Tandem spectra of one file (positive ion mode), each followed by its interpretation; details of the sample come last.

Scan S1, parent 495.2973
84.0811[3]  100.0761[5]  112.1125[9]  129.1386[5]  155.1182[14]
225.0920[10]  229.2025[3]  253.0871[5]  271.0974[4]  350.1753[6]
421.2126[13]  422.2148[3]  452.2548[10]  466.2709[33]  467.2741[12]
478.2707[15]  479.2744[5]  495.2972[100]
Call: C28H39N4O4+; most likely C28H38N4O4 as [M+H]+. No structure assigned. Likely class: Macrolactams. tR 3.1 min.
Annotated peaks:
495.2972: C28H39N4O4+ (precursor)
478.2707: C28H36N3O4+ loss of NH3
466.2709: C27H36N3O4+ loss of CH3N
452.2548: C26H34N3O4+ loss of C2H5N
421.2126: C25H29N2O4+ loss of C3H10N2
350.1753: C22H24NO3+
253.0871: C16H13O3+
229.2025: C11H25N4O+
225.0920: C15H13O2+
155.1182: C8H15N2O+
129.1386: C7H17N2+
112.1125: C7H14N+
100.0761: C5H10NO+
84.0811: C5H10N+
Structure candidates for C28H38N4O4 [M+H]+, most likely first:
O=C1CC2NCCCNCCCCN(CCCN1)C(=O)CCc1ccc(O)c(c1)Oc1ccc2cc1 (in silico) 17%
other 83%

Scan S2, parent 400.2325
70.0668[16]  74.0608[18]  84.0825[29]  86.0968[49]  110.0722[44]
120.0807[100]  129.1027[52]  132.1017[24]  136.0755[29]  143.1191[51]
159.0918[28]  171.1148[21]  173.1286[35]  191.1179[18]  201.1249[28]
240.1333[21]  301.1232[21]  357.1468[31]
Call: By mass alone: 159.0918 C10H11N2+, 143.1191 C7H15N2O+, 120.0807 C8H10N+, 86.0968 C5H12N+, 74.0608 C3H8NO+. tR 3.1 min.

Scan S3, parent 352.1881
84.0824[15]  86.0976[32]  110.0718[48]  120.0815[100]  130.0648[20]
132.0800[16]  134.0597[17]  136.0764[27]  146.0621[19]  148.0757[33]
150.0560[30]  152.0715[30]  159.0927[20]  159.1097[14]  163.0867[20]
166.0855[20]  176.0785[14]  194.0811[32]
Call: [M+H]+ of C17H25N3O5; a weak lead is Ser-Val-Phe, CC(C)C(NC(=O)C(N)CO)C(=O)NC(Cc1ccccc1)C(=O)O or something close to it. A better scan would help confirm this. tR 3.1 min.
Annotated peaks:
194.0811: C10H12NO3+
163.0867: C9H11N2O+
159.0927: C10H11N2+
152.0715: C8H10NO2+
150.0560: C8H8NO2+
148.0757: C9H10NO+
136.0764: C8H10NO+
134.0597: C8H8NO+
130.0648: C9H8N+
120.0815: C8H10N+
110.0718: C5H8N3+
86.0976: C5H12N+
Structure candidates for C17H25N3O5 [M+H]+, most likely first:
Ser-Val-Phe, CC(C)C(NC(=O)C(N)CO)C(=O)NC(Cc1ccccc1)C(=O)O 51%
other 49%

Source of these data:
Organism or sample type: Mus musculus
Mass spectrometer: maXis
Preparation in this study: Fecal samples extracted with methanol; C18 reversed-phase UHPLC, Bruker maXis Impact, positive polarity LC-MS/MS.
Sample: method: C18 RP-UHPLC, positive mode, maXis Impact; extract: methanol; material: feces
Title: SEED Mouse Fecal
